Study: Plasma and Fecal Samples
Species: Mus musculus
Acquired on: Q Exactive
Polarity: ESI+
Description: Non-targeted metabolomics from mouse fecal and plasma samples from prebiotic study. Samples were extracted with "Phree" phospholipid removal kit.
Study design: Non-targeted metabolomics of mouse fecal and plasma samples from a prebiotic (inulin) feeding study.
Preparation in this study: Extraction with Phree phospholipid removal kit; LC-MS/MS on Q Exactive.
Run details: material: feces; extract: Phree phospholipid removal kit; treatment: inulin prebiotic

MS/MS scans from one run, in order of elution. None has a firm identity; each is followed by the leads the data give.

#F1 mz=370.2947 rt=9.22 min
79.0549 3 C6H7+
81.0706 15 C6H9+
83.0862 4 C6H11+
93.0705 4 C7H9+
95.0861 16 C7H11+
97.1017 4 C7H13+
98.0605 3 C5H8NO+
107.0859 4 C8H11+
109.1016 9 C8H13+
112.0761 5 C6H10NO+
119.0858 3 C9H11+
121.1015 6 C9H13+
123.1171 4 C9H15+
133.1013 3 C10H13+
135.1170 4 C10H15+
147.1168 3 C11H15+
154.1227 3 C9H16NO+
158.1541 4 C9H20NO+
161.1325 3 C12H17+
186.1491 3 C10H20NO2+
261.2216 4 C18H29O+
279.2318 3 C18H31O2+
296.2588 6 C18H34NO2+
328.2848 18 C19H38NO3+
334.3105 51
338.2690 5 C20H36NO3+
352.3218 10
370.2953 100 C21H40NO4+ (precursor)
Which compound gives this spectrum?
Ion formula C21H40NO4+; adduct and structure open.

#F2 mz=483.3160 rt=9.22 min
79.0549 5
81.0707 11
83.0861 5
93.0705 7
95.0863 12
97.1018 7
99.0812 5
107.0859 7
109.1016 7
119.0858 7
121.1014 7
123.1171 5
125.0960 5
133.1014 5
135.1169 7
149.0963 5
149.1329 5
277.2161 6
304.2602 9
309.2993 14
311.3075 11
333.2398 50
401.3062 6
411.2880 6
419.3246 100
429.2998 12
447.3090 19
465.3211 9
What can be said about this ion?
Small ions: 135.1169 C10H15+, 133.1014 C10H13+, 123.1171 C9H15+, 121.1014 C9H13+, 119.0858 C9H11+, 109.1016 C8H13+, 107.0859 C8H11+, 97.1018 C7H13+, 95.0863 C7H11+, 93.0705 C7H9+, 83.0861 C6H11+, 81.0707 C6H9+, 79.0549 C6H7+. No confident formula. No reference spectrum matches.

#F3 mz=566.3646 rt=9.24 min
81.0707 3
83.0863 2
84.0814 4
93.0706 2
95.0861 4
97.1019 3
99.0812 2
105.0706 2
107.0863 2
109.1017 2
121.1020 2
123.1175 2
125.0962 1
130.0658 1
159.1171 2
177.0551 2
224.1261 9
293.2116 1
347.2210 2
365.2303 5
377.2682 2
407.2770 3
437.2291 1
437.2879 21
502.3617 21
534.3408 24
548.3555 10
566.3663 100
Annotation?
Neutral losses: H2O to 548.3555, CH4O to 534.3408. Small ions: 159.1171 C12H15+, 130.0658 C9H8N+, 123.1175 C9H15+, 121.1020 C9H13+, 109.1017 C8H13+, 107.0863 C8H11+, 105.0706 C8H9+, 99.0812 C6H11O+, 97.1019 C7H13+, 95.0861 C7H11+, 93.0706 C7H9+, 84.0814 C5H10N+, 83.0863 C6H11+, 81.0707 C6H9+. Tentative formulas, best first: C29H53NNaO8+ (score 0.36, explains 100%); C26H52N3O10+ (score 0.16, explains 100%). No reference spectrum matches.

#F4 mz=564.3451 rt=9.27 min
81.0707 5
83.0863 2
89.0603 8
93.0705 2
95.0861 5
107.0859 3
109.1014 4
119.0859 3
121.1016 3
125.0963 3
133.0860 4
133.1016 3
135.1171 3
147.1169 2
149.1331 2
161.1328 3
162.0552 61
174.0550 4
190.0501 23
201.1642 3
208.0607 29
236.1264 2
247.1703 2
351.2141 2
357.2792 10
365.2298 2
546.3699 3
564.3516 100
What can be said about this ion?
Small ions: 161.1328 C12H17+, 119.0859 C9H11+, 109.1014 C8H13+, 107.0859 C8H11+, 95.0861 C7H11+, 89.0603 C4H9O2+, 81.0707 C6H9+. Tentative formulas, best first: C31H51NO6P+ (score 0.49, explains 94%). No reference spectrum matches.

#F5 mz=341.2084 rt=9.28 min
81.0706 12 C6H9+
83.0862 6 C6H11+
93.0705 11 C7H9+
95.0862 12 C7H11+
97.0653 3
97.1018 5 C7H13+
99.0811 4 C6H11O+
105.0702 5 C8H9+
107.0859 8 C8H11+
109.1015 10 C8H13+
119.0859 3 C9H11+
121.1016 7 C9H13+
123.1173 4 C9H15+
133.1014 4 C10H13+
135.1173 8 C10H15+
137.0596 3
137.0964 3
145.1017 4 C11H13+
147.1168 5 C11H15+
149.0963 44 C10H13O+
150.0997 6
151.0755 3
161.1328 3
263.2567 4
277.2158 4
291.1969 4 C18H27O3+
323.1984 73 C20H28NaO2+
341.2112 100 C20H30NaO3+ (precursor)
Annotation?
Tentative composition C20H30NaO3+. Another ion of the same compound would help confirm this.

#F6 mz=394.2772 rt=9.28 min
76.0223 7 C2H6NS+
79.0549 11 C6H7+
81.0705 100 C6H9+
83.0862 12 C6H11+
93.0705 31 C7H9+
95.0861 83 C7H11+
97.1017 11 C7H13+
105.0703 8 C8H9+
107.0860 43 C8H11+
109.1016 63 C8H13+
111.1172 7 C8H15+
119.0859 10 C9H11+
121.1015 54 C9H13+
122.0274 88 C3H8NO2S+
123.1171 41 C9H15+
133.1014 9 C10H13+
135.1170 37 C10H15+
137.1326 14 C10H17+
147.1170 12 C11H15+
149.1327 49 C11H17+
161.1326 11 C12H17+
163.1483 18 C12H19+
175.1481 6 C13H19+
177.1640 10 C13H21+
189.1639 9 C14H21+
191.1795 10 C14H23+
203.1796 9 C15H23+
217.1954 9 C16H25+
What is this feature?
[M+H]+ of C23H39NO2S; best candidate, uncertain: S-geranylgeranyl-cysteine, CC(C)=CCCC(C)=CCCC(C)=CCCC(C)=CCSCC(N)C(=O)O. Class: Prenol lipids.
Possible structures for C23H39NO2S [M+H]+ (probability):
S-geranylgeranyl-cysteine, CC(C)=CCCC(C)=CCCC(C)=CCCC(C)=CCSCC(N)C(=O)O, p=0.59
CC(C)=CCCC(C)=CCC(C=C(C)CCC=C(C)C)SCC(N)C(=O)O, p=0.06
CC(C)=CCCC(C)=CCCC(C)=CCCC(C)=CCNC(CS)C(=O)O, p=0.05
CC(C)=CCCC(C)=CCCC(C)=CCCC(C)=CCOC(=O)C(N)CS, p=0.03
other, p=0.27

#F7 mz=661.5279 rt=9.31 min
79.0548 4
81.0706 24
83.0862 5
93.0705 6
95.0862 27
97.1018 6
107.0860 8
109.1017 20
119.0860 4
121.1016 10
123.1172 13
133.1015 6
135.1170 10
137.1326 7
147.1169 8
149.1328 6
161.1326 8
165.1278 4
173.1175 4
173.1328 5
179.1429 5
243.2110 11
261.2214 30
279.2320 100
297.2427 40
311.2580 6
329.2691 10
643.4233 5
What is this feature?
Small ions: 161.1326 C12H17+, 149.1328 C11H17+, 147.1169 C11H15+, 137.1326 C10H17+, 135.1170 C10H15+, 133.1015 C10H13+, 123.1172 C9H15+, 121.1016 C9H13+, 109.1017 C8H13+, 107.0860 C8H11+, 97.1018 C7H13+, 95.0862 C7H11+, 93.0705 C7H9+, 83.0862 C6H11+, 81.0706 C6H9+. Tentative formulas, best first: C37H73O9+ (score 0.29, explains 100%); C36H74N2O6P+ (score 0.23, explains 100%). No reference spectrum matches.

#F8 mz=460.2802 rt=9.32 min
120.9692 3
146.0009 4 C4H5NO3P+
149.0993 6
150.1027 3
176.9957 26
195.0063 4
337.2725 2
399.2276 8 C19H37NaO5P+
417.2380 100 C19H39NaO6P+
460.2787 19 C21H44NNaO6P+ (precursor)
Which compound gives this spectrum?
Tentatively the lipid LPE O-16:1 (C21H44NO6P, [M+Na]+).
